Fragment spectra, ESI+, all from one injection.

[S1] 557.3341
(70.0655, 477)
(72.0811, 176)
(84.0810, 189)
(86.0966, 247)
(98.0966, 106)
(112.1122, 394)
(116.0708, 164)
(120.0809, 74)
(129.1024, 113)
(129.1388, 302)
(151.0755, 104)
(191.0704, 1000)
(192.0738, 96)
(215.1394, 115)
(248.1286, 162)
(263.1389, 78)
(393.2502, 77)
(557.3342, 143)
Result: Likely formula C30H44N4O6 ([M+H]+, ion C30H45N4O6+). tR 2.2 min.
Fragment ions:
70.0655 C4H8N+
72.0811 C4H10N+
84.0810 C5H10N+
86.0966 C5H12N+
98.0966 C6H12N+
112.1122 C7H14N+
116.0708 C5H10NO2+
120.0809 C8H10N+
129.1024 C6H13N2O+
129.1388 C7H17N2+
151.0755 C9H11O2+
191.0704 C11H11O3+
215.1394 C10H19N2O3+
248.1286 C14H18NO3+
263.1389 C14H19N2O3+
393.2502 C20H33N4O4+
557.3342 C30H45N4O6+ (precursor)
Possible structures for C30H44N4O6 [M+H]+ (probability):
COc1ccc(C=CC(=O)NCCCNCCCCN(CCCN)C(=O)CCc2ccc(O)c(O)c2)cc1OC (in silico) (0.06)
COc1ccc(C=CC(=O)NCCCNCCCCNCCCNC(=O)CCc2ccc(O)c(O)c2)cc1OC (in silico) (0.05)
something else (0.89)

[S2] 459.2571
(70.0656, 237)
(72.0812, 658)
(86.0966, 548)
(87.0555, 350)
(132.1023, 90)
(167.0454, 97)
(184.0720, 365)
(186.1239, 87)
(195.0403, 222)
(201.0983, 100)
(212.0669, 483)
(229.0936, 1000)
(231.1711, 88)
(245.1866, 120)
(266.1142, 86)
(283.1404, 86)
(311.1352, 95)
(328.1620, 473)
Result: Low-mass fragments fit 132.1023 C6H14NO2+, 87.0555 C3H7N2O+, 86.0966 C5H12N+, 72.0812 C4H10N+, 70.0656 C4H8N+. Possible markers: 70.0656 (proline immonium). Tentative formulas, best first: C19H35N6O7+ 0.15. tR 2.0 min.

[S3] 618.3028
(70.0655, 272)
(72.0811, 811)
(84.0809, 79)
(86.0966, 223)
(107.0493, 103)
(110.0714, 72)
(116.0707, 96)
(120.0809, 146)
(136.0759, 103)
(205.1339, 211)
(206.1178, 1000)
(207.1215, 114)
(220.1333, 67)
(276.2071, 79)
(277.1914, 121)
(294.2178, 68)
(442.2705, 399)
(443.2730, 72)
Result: Best ion formula, uncertain: C31H44N3O10+. This ion alone may not settle the call. tR 2.3 min.
Fragment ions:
70.0655 C4H8N+
72.0811 C4H10N+
84.0809 C5H10N+
86.0966 C5H12N+
107.0493 C7H7O+
110.0714 C5H8N3+
116.0707 C5H10NO2+
120.0809 C8H10N+
136.0759 C8H10NO+
205.1339 C12H17N2O+
206.1178 C12H16NO2+
220.1333 C13H18NO2+
276.2071 C16H26N3O+
277.1914 C16H25N2O2+
294.2178 C16H28N3O2+
442.2705 C25H36N3O4+

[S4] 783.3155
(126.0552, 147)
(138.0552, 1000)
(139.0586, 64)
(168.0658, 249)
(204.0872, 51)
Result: Low-mass fragments fit 168.0658 C8H10NO3+, 138.0552 C7H8NO2+, 126.0552 C6H8NO2+. tR 2.0 min.

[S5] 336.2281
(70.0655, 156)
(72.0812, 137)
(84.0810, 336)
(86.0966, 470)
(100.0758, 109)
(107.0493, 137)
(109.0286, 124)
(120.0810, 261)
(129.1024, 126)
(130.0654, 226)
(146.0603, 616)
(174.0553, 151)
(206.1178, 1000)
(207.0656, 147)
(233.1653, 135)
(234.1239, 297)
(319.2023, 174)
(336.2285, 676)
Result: Likely formula C18H29N3O3 ([M+H]+, ion C18H30N3O3+). A better scan would help confirm this. tR 2.0 min.
Fragment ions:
70.0655 C4H8N+
72.0812 C4H10N+
84.0810 C5H10N+
86.0966 C5H12N+
100.0758 C5H10NO+
107.0493 C7H7O+
109.0286 C6H5O2+
120.0810 C8H10N+
129.1024 C6H13N2O+
130.0654 C9H8N+
146.0603 C9H8NO+
174.0553 C10H8NO2+
206.1178 C12H16NO2+
233.1653 C14H21N2O+
234.1239 C12H16N3O2+
319.2023 C18H27N2O3+
336.2285 C18H30N3O3+ (precursor)
Possible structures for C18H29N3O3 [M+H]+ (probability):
CC(=O)NCCCCNCCCNC(=O)CCc1ccc(O)cc1 (in silico) (0.18)
something else (0.82)

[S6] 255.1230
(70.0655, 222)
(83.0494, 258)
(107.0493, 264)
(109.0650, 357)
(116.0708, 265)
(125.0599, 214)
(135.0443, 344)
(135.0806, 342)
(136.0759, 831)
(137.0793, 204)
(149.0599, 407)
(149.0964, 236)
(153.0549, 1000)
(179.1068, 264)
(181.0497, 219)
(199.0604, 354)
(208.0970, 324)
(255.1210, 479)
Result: Neutral losses: C4H8 to 199.0604, C6H10O4 to 109.0650. Low-mass fragments fit 153.0549 C8H9O3+, 149.0964 C10H13O+, 136.0759 C8H10NO+, 135.0806 C9H11O+, 125.0599 C7H9O2+, 116.0708 C5H10NO2+, 109.0650 C7H9O+, 107.0493 C7H7O+, 83.0494 C5H7O+, 70.0655 C4H8N+. Possible markers: 136.0759 (tyrosine immonium), 70.0655 (proline immonium). tR 1.8 min.

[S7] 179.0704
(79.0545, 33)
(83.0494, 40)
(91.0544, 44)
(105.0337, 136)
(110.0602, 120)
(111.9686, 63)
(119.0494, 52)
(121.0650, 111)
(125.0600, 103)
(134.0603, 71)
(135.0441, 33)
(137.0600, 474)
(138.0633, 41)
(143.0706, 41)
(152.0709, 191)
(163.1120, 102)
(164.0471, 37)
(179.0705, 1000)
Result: Likely formula C10H10O3 ([M+H]+, ion C10H11O3+). tR 2.0 min.
Fragment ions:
79.0545 C6H7+
83.0494 C5H7O+
91.0544 C7H7+
105.0337 C7H5O+
119.0494 C8H7O+
121.0650 C8H9O+
125.0600 C7H9O2+
135.0441 C8H7O2+
137.0600 C8H9O2+
179.0705 C10H11O3+ (precursor)

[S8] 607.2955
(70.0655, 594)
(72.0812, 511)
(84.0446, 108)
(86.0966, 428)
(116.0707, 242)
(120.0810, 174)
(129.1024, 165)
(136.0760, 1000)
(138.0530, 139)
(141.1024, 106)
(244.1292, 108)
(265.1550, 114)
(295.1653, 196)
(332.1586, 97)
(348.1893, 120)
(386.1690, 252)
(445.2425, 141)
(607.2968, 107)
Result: Likely formula C27H44N4O10 ([M+Na]+, ion C27H44N4NaO10+). This ion alone may not settle the call. tR 2.0 min.
Fragment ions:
70.0655 C4H8N+
72.0812 C4H10N+
84.0446 C4H6NO+
86.0966 C5H12N+
116.0707 C5H10NO2+
120.0810 C8H10N+
129.1024 C6H13N2O+
136.0760 C8H10NO+
138.0530 C5H9NNaO2+
141.1024 C7H13N2O+
244.1292 C10H18N3O4+
265.1550 C14H21N2O3+
295.1653 C15H23N2O4+
332.1586 C15H23N3NaO4+
348.1893 C16H27N3NaO4+
386.1690 C18H25N3NaO5+
445.2425 C21H34N4NaO5+
607.2968 C27H44N4NaO10+ (precursor)

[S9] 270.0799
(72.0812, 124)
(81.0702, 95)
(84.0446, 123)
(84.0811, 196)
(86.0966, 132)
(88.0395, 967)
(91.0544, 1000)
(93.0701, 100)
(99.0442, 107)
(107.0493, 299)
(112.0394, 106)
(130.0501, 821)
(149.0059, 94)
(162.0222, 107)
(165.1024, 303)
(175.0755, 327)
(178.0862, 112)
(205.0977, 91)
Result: Best ion formula, uncertain: C12H16NO4S+. tR 2.0 min.
Fragment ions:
72.0812 C4H10N+
81.0702 C6H9+
84.0446 C4H6NO+
84.0811 C5H10N+
86.0966 C5H12N+
88.0395 C3H6NO2+
91.0544 C7H7+
93.0701 C7H9+
99.0442 C5H7O2+
107.0493 C7H7O+
112.0394 C5H6NO2+
130.0501 C5H8NO3+
149.0059 C8H5OS+
162.0222 C5H8NO3S+
175.0755 C11H11O2+
178.0862 C10H12NO2+

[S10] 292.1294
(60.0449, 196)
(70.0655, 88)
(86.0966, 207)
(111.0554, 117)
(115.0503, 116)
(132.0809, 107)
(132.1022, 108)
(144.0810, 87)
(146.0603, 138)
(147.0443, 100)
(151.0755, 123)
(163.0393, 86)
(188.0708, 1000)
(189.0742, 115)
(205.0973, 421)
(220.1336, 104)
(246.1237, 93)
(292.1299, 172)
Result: [M+H]+ of C14H17N3O4; probably NC(CO)C(=O)NC(Cc1c[nH]c2ccccc12)C(=O)O or a near isomer. Likely class: Carboxylic acids and derivatives. tR 1.7 min.
Fragment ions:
60.0449 C2H6NO+
70.0655 C4H8N+
86.0966 C5H12N+
111.0554 C5H7N2O+
115.0503 C4H7N2O2+
132.0809 C9H10N+
132.1022 C6H14NO2+
144.0810 C10H10N+
146.0603 C9H8NO+
147.0443 C9H7O2+
151.0755 C9H11O2+
163.0393 C9H7O3+
188.0708 C11H10NO2+
205.0973 C11H13N2O2+
220.1336 C13H18NO2+
246.1237 C13H16N3O2+
292.1299 C14H18N3O4+ (precursor)
Possible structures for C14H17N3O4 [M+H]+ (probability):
NC(CO)C(=O)NC(Cc1c[nH]c2ccccc12)C(=O)O (0.70)
something else (0.30)

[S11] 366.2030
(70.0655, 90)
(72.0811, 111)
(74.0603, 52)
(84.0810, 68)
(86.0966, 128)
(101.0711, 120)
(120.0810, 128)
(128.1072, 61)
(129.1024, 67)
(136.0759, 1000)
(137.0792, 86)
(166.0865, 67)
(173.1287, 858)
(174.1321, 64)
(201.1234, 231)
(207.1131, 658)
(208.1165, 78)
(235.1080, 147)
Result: Tentatively Thr-Val-Phe, CC(C)C(NC(=O)C(N)C(C)O)C(=O)NC(Cc1ccccc1)C(=O)O or a related isomer (C18H27N3O5, [M+H]+). Likely class: Polypeptides. tR 2.3 min.
Fragment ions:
70.0655 C4H8N+
72.0811 C4H10N+
74.0603 C3H8NO+
84.0810 C5H10N+
86.0966 C5H12N+
101.0711 C4H9N2O+
120.0810 C8H10N+
128.1072 C7H14NO+
129.1024 C6H13N2O+
136.0759 C8H10NO+
166.0865 C9H12NO2+
173.1287 C8H17N2O2+
201.1234 C9H17N2O3+
207.1131 C11H15N2O2+
235.1080 C12H15N2O3+
Possible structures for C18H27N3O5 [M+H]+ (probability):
Thr-Val-Phe, CC(C)C(NC(=O)C(N)C(C)O)C(=O)NC(Cc1ccccc1)C(=O)O (0.58)
Val-Thr-Phe, CC(C)C(N)C(=O)NC(C(=O)NC(Cc1ccccc1)C(=O)O)C(C)O (0.03)
something else (0.39)

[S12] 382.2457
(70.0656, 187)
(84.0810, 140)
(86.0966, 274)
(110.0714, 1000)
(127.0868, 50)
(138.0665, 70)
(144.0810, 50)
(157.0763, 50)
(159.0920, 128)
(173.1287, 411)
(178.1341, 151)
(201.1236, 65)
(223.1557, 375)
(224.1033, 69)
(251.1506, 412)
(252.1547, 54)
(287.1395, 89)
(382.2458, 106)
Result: Tentatively CCC(C)C(NC(=O)C(Cc1cnc[nH]1)NC(=O)C(N)CC(C)C)C(=O)O or a related isomer (C18H31N5O4, [M+H]+). Likely class: Polypeptides. tR 2.0 min.
Fragment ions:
70.0656 C4H8N+
84.0810 C5H10N+
86.0966 C5H12N+
110.0714 C5H8N3+
127.0868 C6H11N2O+
138.0665 C6H8N3O+
144.0810 C10H10N+
157.0763 C10H9N2+
159.0920 C10H11N2+
173.1287 C8H17N2O2+
178.1341 C10H16N3+
201.1236 C9H17N2O3+
223.1557 C11H19N4O+
224.1033 C10H14N3O3+
251.1506 C12H19N4O2+
382.2458 C18H32N5O4+ (precursor)

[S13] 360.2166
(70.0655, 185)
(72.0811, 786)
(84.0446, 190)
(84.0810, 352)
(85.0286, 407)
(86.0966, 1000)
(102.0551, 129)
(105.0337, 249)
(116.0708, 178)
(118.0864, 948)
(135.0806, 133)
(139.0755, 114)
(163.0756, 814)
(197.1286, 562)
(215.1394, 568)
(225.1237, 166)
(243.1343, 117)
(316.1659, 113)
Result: Low-mass fragments fit 139.0755 C8H11O2+, 135.0806 C9H11O+, 118.0864 C5H12NO2+, 116.0708 C5H10NO2+, 102.0551 C4H8NO2+, 86.0966 C5H12N+, 85.0286 C4H5O2+, 84.0810 C5H10N+, 84.0446 C4H6NO+, 72.0811 C4H10N+, 70.0655 C4H8N+. Possible markers: 86.0966 (leucine or isoleucine immonium), 84.0810 (lysine or pipecolate immonium), 84.0446 (glutamate or glutamine fragment). Tentative formulas, best first: C21H30NO4+ 0.18. tR 2.1 min.

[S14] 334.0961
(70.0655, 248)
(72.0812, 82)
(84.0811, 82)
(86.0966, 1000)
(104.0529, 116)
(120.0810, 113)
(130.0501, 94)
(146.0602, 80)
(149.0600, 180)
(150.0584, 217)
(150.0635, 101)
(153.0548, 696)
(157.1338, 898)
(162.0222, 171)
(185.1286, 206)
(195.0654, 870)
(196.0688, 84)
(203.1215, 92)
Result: Low-mass fragments fit 153.0548 C8H9O3+, 130.0501 C5H8NO3+, 120.0810 C8H10N+, 86.0966 C5H12N+, 84.0811 C5H10N+, 72.0812 C4H10N+, 70.0655 C4H8N+. Possible markers: 86.0966 (leucine or isoleucine immonium), 70.0655 (proline immonium). tR 2.1 min.

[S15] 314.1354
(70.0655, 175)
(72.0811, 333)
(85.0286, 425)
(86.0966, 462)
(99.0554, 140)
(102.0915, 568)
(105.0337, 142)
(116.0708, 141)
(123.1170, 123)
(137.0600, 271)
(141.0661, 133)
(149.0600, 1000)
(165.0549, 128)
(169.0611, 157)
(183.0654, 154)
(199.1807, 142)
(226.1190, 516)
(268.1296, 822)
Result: Best ion formula, uncertain: C13H20N3O6+. Likely class: Carboxylic acids and derivatives. tR 2.0 min.
Fragment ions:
70.0655 C4H8N+
72.0811 C4H10N+
85.0286 C4H5O2+
86.0966 C5H12N+
99.0554 C4H7N2O+
102.0915 C5H12NO+
105.0337 C7H5O+
116.0708 C5H10NO2+
123.1170 C9H15+
137.0600 C8H9O2+
141.0661 C6H9N2O2+
149.0600 C9H9O2+
165.0549 C9H9O3+
169.0611 C7H9N2O3+
183.0654 C9H11O4+
226.1190 C10H16N3O3+
268.1296 C12H18N3O4+

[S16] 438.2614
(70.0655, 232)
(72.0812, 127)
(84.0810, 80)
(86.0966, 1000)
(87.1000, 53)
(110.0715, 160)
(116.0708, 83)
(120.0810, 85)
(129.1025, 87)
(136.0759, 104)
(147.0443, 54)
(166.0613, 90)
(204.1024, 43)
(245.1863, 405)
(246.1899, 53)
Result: Low-mass fragments fit 136.0759 C8H10NO+, 129.1025 C6H13N2O+, 120.0810 C8H10N+, 116.0708 C5H10NO2+, 110.0715 C5H8N3+, 86.0966 C5H12N+, 84.0810 C5H10N+, 72.0812 C4H10N+, 70.0655 C4H8N+. Possible markers: 110.0715 (histidine immonium), 86.0966 (leucine or isoleucine immonium), 70.0655 (proline immonium). tR 2.2 min.

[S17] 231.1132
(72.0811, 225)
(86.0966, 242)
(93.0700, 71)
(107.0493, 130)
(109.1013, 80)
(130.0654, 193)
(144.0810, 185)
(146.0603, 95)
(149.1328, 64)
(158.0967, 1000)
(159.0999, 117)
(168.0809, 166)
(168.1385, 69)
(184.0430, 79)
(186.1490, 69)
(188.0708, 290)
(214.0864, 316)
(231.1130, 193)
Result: Tentatively Tetrahydroharman-3-carboxylic acid, CC1NC(C(=O)O)Cc2c1[nH]c1ccccc21 (C13H14N2O2, [M+H]+). Likely class: Harmala alkaloids. tR 2.2 min.
Fragment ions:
72.0811 C4H10N+
93.0700 C7H9+
107.0493 C7H7O+
130.0654 C9H8N+
144.0810 C10H10N+
146.0603 C9H8NO+
158.0967 C11H12N+
168.0809 C12H10N+
188.0708 C11H10NO2+
214.0864 C13H12NO2+
231.1130 C13H15N2O2+ (precursor)
Possible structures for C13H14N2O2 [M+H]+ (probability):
Tetrahydroharman-3-carboxylic acid, CC1NC(C(=O)O)Cc2c1[nH]c1ccccc21 (0.69)
something else (0.31)

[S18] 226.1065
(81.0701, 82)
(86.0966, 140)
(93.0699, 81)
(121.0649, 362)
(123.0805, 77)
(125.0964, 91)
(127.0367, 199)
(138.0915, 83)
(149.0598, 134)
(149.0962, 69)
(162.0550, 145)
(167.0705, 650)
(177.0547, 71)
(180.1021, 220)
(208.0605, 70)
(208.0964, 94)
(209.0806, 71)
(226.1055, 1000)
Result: Neutral losses: NH3 to 209.0806, H2O to 208.0964, CH2O2 to 180.1021. Low-mass fragments fit 167.0705 C9H11O3+, 149.0962 C10H13O+, 138.0915 C8H12NO+, 125.0964 C8H13O+, 123.0805 C8H11O+, 121.0649 C8H9O+, 93.0699 C7H9+, 86.0966 C5H12N+, 81.0701 C6H9+. Possible markers: 86.0966 (leucine or isoleucine immonium). tR 1.8 min.

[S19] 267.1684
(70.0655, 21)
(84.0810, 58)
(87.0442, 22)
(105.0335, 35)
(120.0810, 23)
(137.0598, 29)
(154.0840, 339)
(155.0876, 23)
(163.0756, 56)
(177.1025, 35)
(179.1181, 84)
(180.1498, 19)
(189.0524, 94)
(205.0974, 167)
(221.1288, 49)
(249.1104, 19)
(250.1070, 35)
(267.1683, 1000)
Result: [M+Na]+ of C12H24N2O3; probably Leucylleucine, CC(C)CC(N)C(=O)NC(CC(C)C)C(=O)O or a near isomer. Likely class: Carboxylic acids and derivatives. This ion alone may not settle the call. tR 1.7 min.
Fragment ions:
70.0655 C4H8N+
84.0810 C5H10N+
87.0442 C4H7O2+
105.0335 C7H5O+
120.0810 C8H10N+
137.0598 C8H9O2+
154.0840 C6H13NNaO2+
179.1181 C10H15N2O+
267.1683 C12H24N2NaO3+ (precursor)

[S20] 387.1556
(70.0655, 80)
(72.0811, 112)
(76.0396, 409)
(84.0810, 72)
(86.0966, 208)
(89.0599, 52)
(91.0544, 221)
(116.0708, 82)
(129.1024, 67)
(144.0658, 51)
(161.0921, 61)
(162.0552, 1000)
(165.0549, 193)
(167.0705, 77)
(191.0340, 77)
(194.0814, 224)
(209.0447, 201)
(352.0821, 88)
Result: Best ion formula, uncertain: C20H23N2O6+. This ion alone may not settle the call. tR 2.2 min.
Fragment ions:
70.0655 C4H8N+
72.0811 C4H10N+
76.0396 C2H6NO2+
84.0810 C5H10N+
86.0966 C5H12N+
89.0599 C4H9O2+
91.0544 C7H7+
116.0708 C5H10NO2+
129.1024 C6H13N2O+
144.0658 C6H10NO3+
161.0921 C6H13N2O3+
162.0552 C9H8NO2+
165.0549 C9H9O3+
167.0705 C9H11O3+
191.0340 C10H7O4+
194.0814 C10H12NO3+
209.0447 C10H9O5+

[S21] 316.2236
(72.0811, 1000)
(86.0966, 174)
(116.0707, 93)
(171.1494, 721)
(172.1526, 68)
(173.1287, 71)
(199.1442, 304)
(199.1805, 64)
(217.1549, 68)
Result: [M+H]+ of C15H29N3O4; probably CC(C)C(N)C(=O)NC(C(=O)NC(C(=O)O)C(C)C)C(C)C or a near isomer. Likely class: Polypeptides. tR 1.8 min.
Fragment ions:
72.0811 C4H10N+
86.0966 C5H12N+
116.0707 C5H10NO2+
171.1494 C9H19N2O+
173.1287 C8H17N2O2+
199.1442 C10H19N2O2+
199.1805 C11H23N2O+
217.1549 C10H21N2O3+
Possible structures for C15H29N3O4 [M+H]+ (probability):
CC(C)C(N)C(=O)NC(C(=O)NC(C(=O)O)C(C)C)C(C)C (0.71)
something else (0.29)

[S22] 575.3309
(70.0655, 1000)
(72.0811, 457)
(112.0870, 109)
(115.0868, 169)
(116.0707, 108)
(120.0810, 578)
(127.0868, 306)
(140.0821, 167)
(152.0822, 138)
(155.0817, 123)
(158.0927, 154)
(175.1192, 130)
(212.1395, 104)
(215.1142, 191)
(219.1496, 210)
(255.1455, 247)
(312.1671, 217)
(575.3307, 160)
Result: Likely formula C27H42N8O6 ([M+H]+, ion C27H43N8O6+). Likely class: Polypeptides. tR 1.8 min.
Fragment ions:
70.0655 C4H8N+
72.0811 C4H10N+
112.0870 C5H10N3+
115.0868 C5H11N2O+
116.0707 C5H10NO2+
120.0810 C8H10N+
127.0868 C6H11N2O+
140.0821 C6H10N3O+
152.0822 C7H10N3O+
155.0817 C7H11N2O2+
158.0927 C6H12N3O2+
175.1192 C6H15N4O2+
212.1395 C10H18N3O2+
215.1142 C8H15N4O3+
219.1496 C13H19N2O+
255.1455 C11H19N4O3+
312.1671 C13H22N5O4+
575.3307 C27H43N8O6+ (precursor)

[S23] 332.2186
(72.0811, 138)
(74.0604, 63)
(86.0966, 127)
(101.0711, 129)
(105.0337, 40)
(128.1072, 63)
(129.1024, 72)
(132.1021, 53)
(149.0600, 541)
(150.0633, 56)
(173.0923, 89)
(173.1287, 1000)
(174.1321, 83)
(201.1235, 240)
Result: Likely formula C15H29N3O5 ([M+H]+, ion C15H30N3O5+). tR 1.9 min.
Fragment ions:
72.0811 C4H10N+
74.0604 C3H8NO+
86.0966 C5H12N+
101.0711 C4H9N2O+
105.0337 C7H5O+
128.1072 C7H14NO+
129.1024 C6H13N2O+
132.1021 C6H14NO2+
149.0600 C9H9O2+
173.0923 C7H13N2O3+
173.1287 C8H17N2O2+
201.1235 C9H17N2O3+
Possible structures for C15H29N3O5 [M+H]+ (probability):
Thr-Val-Leu, CC(C)CC(NC(=O)C(NC(=O)C(N)C(C)O)C(C)C)C(=O)O (0.21)
Thr-Val-Ile, CCC(C)C(NC(=O)C(NC(=O)C(N)C(C)O)C(C)C)C(=O)O (0.09)
something else (0.70)

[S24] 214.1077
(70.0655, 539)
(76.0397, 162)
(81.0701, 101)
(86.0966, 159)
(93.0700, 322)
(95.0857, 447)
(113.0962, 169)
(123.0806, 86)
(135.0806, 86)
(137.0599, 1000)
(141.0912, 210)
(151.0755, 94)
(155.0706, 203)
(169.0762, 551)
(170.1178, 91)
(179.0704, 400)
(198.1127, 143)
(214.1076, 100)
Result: Best ion formula, uncertain: C10H16NO4+. tR 1.9 min.
Fragment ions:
70.0655 C4H8N+
76.0397 C2H6NO2+
81.0701 C6H9+
86.0966 C5H12N+
93.0700 C7H9+
95.0857 C7H11+
113.0962 C7H13O+
123.0806 C8H11O+
135.0806 C9H11O+
137.0599 C8H9O2+
141.0912 C8H13O2+
151.0755 C9H11O2+
155.0706 C8H11O3+
170.1178 C9H16NO2+
179.0704 C10H11O3+
214.1076 C10H16NO4+ (precursor)

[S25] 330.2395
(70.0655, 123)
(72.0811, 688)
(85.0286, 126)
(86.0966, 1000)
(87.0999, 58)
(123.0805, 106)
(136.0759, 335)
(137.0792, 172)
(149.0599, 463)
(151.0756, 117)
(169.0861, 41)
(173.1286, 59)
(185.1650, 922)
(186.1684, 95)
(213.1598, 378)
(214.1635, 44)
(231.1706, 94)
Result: Likely formula C16H31N3O4 ([M+H]+, ion C16H32N3O4+). tR 2.2 min.
Fragment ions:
70.0655 C4H8N+
72.0811 C4H10N+
85.0286 C4H5O2+
86.0966 C5H12N+
123.0805 C8H11O+
136.0759 C8H10NO+
149.0599 C9H9O2+
151.0756 C9H11O2+
169.0861 C9H13O3+
173.1286 C8H17N2O2+
185.1650 C10H21N2O+
213.1598 C11H21N2O2+
231.1706 C11H23N2O3+
Possible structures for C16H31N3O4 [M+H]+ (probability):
Leu-Val-Val, CC(C)CC(N)C(=O)NC(C(=O)NC(C(=O)O)C(C)C)C(C)C (0.11)
Ile-Val-Val, CCC(C)C(N)C(=O)NC(C(=O)NC(C(=O)O)C(C)C)C(C)C (0.05)
Val-Ile-Val, CCC(C)C(NC(=O)C(N)C(C)C)C(=O)NC(C(=O)O)C(C)C (0.05)
Val-Leu-Val, CC(C)CC(NC(=O)C(N)C(C)C)C(=O)NC(C(=O)O)C(C)C (0.03)
something else (0.76)

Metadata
Organism: Mus musculus
Instrument: Q Exactive
Study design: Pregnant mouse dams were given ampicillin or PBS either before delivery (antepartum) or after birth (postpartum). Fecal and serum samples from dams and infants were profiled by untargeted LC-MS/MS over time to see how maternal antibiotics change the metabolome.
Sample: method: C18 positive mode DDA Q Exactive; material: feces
Study: Maternal Infant Mouse Antibiotics
Tags: antibiotics, milk
Accession: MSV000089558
